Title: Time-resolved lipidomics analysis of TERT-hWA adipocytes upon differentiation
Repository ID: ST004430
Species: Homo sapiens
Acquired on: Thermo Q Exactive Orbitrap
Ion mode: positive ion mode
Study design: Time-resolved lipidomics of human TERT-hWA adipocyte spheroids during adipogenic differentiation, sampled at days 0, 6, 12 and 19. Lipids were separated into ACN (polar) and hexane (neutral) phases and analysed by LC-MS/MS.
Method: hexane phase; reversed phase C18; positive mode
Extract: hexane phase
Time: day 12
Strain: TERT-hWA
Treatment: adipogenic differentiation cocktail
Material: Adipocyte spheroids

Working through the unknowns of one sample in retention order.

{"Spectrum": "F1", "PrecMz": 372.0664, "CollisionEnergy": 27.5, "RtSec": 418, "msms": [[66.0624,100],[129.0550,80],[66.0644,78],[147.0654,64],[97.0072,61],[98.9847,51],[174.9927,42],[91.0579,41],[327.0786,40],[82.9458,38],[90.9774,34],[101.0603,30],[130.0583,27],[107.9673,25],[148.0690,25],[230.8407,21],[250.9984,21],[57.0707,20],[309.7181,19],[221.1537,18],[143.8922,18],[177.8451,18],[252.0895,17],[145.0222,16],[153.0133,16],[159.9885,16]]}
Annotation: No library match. Formula: undetermined. By mass alone: 129.0550 C6H9O3+, 101.0603 C5H9O2+, 57.0707 C4H9+. The spectrum may be mixed.

{"Spectrum": "F2", "PrecMz": 338.3420, "CollisionEnergy": 27.5, "RtSec": 418, "msms": [[65.9479,100],[338.3424,55,"precursor"],[83.0862,44,"C6H11+"],[164.9209,44],[101.0604,33],[97.0078,31],[97.1018,26,"C7H13+"],[111.1173,24,"C8H15+"],[95.0862,21,"C7H11+"],[71.0863,21,"C5H11+"],[109.1018,21,"C8H13+"],[57.0708,19,"C4H9+"],[114.0917,17,"C6H12NO+"],[69.0707,16,"C5H9+"],[321.3157,15,"C22H41O+"],[128.1074,15,"C7H14NO+"],[303.3036,15],[142.1228,13,"C8H16NO+"],[135.1175,13,"C10H15+"],[81.0707,12,"C6H9+"],[80.9485,12],[222.8790,12],[85.1018,11,"C6H13+"],[163.1483,11,"C12H19+"],[149.1324,8,"C11H17+"],[198.1864,8,"C12H24NO+"],[125.1326,8,"C9H17+"],[100.0763,8,"C5H10NO+"]]}
Annotation: The ion is C22H44NO+.

{"Spectrum": "F3", "PrecursorCharge": "1+", "PrecMz": 433.3320, "CollisionEnergy": 27.5, "RtSec": 419, "msms": [[71.0863,100,"C5H11+"],[85.1019,76,"C6H13+"],[57.0708,58,"C4H9+"],[149.0236,46,"C8H5O3+"],[209.0813,12,"C11H13O4+"],[191.0708,7,"C11H11O3+"],[99.1174,5,"C7H15+"],[167.0340,3],[97.0065,3],[164.9212,3],[222.8798,2],[127.1484,2],[90.9772,2],[158.9640,2],[59.0500,1],[97.0095,1],[247.8101,1],[258.7708,1]]}
Annotation: Ion C27H45O4+, likely [M+H]+ of C27H44O4; structure open. Class: Benzene and substituted derivatives.
Chance of each structure for C27H44O4 [M+H]+: CC(C)CCCCCCCOC(=O)c1ccccc1C(=O)OCCCCCCC(C)C, p=0.14 | 2-O-decyl 1-O-nonyl benzene-1,2-dicarboxylate, CCCCCCCCCCOC(=O)c1ccccc1C(=O)OCCCCCCCCC, p=0.09 | not listed, p=0.77

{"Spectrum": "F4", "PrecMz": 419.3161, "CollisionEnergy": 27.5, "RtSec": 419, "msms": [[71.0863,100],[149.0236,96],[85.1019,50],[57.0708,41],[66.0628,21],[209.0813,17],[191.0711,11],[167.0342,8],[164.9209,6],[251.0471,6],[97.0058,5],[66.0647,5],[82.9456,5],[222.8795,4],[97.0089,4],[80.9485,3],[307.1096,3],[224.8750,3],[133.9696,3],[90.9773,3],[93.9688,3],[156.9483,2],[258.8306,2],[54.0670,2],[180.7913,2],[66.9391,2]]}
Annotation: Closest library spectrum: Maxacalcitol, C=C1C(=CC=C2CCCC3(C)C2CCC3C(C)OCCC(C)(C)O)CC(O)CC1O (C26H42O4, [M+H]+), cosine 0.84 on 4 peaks; too weak to name it. Tentative formulas, best first: C26H43O4+ (score 0.90, explains 60%). Top candidate: [M+H]+ of C26H42O4. If C26H43O4+: peaks explained: 209.0813 C11H13O4+, 191.0711 C11H11O3+, 167.0342 C8H7O4+, 149.0236 C8H5O3+, 85.1019 C6H13+, 71.0863 C5H11+, 57.0708 C4H9+.

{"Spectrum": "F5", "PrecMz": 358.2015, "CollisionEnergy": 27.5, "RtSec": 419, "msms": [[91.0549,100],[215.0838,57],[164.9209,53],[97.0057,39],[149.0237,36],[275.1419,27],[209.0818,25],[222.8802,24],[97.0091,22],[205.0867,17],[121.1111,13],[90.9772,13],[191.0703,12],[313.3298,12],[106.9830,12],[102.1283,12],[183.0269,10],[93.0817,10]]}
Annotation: Tentative composition C21H28NO4+. This scan alone may not settle the call. Some main peaks are unassigned, so the spectrum may be mixed.

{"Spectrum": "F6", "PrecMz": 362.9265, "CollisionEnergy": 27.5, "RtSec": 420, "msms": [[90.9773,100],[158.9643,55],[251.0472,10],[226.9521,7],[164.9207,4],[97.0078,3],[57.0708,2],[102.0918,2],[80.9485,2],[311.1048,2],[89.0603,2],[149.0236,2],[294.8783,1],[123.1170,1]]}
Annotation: Likely salt cluster ion: C5H5O10Na6+.

{"Spectrum": "F7", "PrecMz": 476.3296, "CollisionEnergy": 27.5, "RtSec": 420, "msms": [[347.1775,100,"C20H28O3P+"],[403.2402,31,"C24H36O3P+"],[65.8884,27],[407.2352,26],[291.1147,15,"C16H20O3P+"],[97.0078,9],[463.2980,6],[164.9208,5],[57.0707,4,"C4H9+"],[459.3026,4],[222.8799,3],[351.1721,3],[90.9774,3],[89.0603,2],[245.0456,2],[119.8970,2],[235.0518,2],[153.9000,2],[52.0385,2]]}
Annotation: Tentatively bis(2,4-ditert-butylphenyl) hydrogen phosphite, CC(C)(C)c1ccc(OP(O)Oc2ccc(C(C)(C)C)cc2C(C)(C)C)c(C(C)(C)C)c1 (C28H43O3P, [M+NH4]+). Class: Benzene and substituted derivatives. This scan alone may not settle the call.
Chance of each structure for C28H43O3P [M+NH4]+: bis(2,4-ditert-butylphenyl) hydrogen phosphite, CC(C)(C)c1ccc(OP(O)Oc2ccc(C(C)(C)C)cc2C(C)(C)C)c(C(C)(C)C)c1, p=0.52 | not listed, p=0.48

{"Spectrum": "F8", "PrecursorCharge": "1+", "PrecMz": 452.3225, "CollisionEnergy": 27.5, "RtSec": 420, "msms": [[163.1332,100,"C8H19O3+ (piece *OCCOCCOCCCC)"],[89.0604,78,"C4H9O2+"],[145.1226,63,"C8H17O2+ (piece *CCOCCOCCCC)"],[155.0706,60,"C8H11O3+"],[133.0863,41,"C6H13O3+"],[317.1963,30],[239.1490,28,"C10H23O6+"],[217.1076,25,"C10H17O5+"],[107.0707,24,"C4H11O3+"],[97.0072,20],[157.0863,19,"C8H13O3+"],[255.1604,18],[149.1176,16,"C7H17O3+"],[261.1339,14],[57.0708,12,"C4H9+ (piece *CCCC)"],[111.0444,12,"C6H7O2+"],[173.0815,11,"C8H13O4+"],[180.8949,9],[177.1120,7,"C8H17O4+"],[167.1281,5],[314.8606,4],[71.0863,4,"C5H11+"],[337.1794,4],[149.0235,4],[90.9771,4],[80.9484,4],[56.9497,4],[223.1915,4]]}
Annotation: [M+NH4]+ of C22H42O8, probably Bis[2-(2-butoxyethoxy)ethyl] hexandioate, CCCCOCCOCCOC(=O)CCCCC(=O)OCCOCCOCCCC.
Chance of each structure for C22H42O8 [M+NH4]+: Bis[2-(2-butoxyethoxy)ethyl] hexandioate, CCCCOCCOCCOC(=O)CCCCC(=O)OCCOCCOCCCC, p=0.71 | not listed, p=0.29
